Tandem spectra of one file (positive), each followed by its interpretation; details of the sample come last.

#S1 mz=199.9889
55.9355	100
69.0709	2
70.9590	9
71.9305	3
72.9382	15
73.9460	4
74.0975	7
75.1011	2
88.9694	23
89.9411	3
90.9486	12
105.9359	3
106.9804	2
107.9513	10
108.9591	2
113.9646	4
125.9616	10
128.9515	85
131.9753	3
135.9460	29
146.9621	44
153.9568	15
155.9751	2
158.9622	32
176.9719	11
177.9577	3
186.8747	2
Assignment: Likely inorganic or metal-containing ion. Observed at 1012 s.

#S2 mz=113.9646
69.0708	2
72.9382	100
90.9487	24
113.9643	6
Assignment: Likely inorganic or metal-containing ion. Observed at 1012 s.

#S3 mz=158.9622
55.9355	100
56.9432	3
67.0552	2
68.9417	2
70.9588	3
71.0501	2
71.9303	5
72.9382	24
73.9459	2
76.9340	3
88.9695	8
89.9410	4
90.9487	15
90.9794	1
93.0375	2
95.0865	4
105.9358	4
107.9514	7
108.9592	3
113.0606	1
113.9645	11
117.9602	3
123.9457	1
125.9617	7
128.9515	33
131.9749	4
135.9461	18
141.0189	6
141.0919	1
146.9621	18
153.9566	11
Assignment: Likely inorganic or metal-containing ion. Observed at 1012 s.

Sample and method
Organism: Mus musculus
Instrument: Q Exactive
Preparation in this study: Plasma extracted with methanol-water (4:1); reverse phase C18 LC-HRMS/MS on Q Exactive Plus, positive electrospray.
Sample: material: blood plasma; method: C18 positive, Q Exactive Plus; treatment: control diet; strain: C57Bl/6j; extract: methanol-water (4:1); health: healthy
Data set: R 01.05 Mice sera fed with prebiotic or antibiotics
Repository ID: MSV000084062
